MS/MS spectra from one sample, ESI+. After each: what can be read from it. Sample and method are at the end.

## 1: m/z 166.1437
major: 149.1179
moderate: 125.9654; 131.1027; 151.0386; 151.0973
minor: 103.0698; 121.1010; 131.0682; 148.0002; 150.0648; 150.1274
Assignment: Ion formula probably C7H20NO3+. Confidence 0.56. RT = 1.6 min.
Fragment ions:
- 149.1179 C7H17O3+ (loss of NH3)

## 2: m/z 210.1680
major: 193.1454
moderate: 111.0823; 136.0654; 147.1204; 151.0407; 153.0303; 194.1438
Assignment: Ion formula C9H24NO4+; adduct and structure open. A better scan would help confirm this. RT = 1.7 min

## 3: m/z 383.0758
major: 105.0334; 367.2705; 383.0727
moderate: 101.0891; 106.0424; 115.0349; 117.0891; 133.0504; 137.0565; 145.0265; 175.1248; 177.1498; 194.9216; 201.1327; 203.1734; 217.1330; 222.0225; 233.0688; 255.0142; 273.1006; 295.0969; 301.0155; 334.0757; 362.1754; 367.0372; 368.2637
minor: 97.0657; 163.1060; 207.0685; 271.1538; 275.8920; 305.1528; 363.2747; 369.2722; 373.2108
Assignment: By mass alone: 163.1060 C6H15N2O3+, 97.0657 C6H9O+. No formula scored well. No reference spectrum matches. RT = 3.6 min

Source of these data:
Organism: Citrus sinensis
MS platform: maXis 4G
Study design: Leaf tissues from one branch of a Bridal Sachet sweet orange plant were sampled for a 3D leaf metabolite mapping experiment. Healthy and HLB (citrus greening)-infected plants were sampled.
Extract: ethanol (100%)
Material: leaf
Project: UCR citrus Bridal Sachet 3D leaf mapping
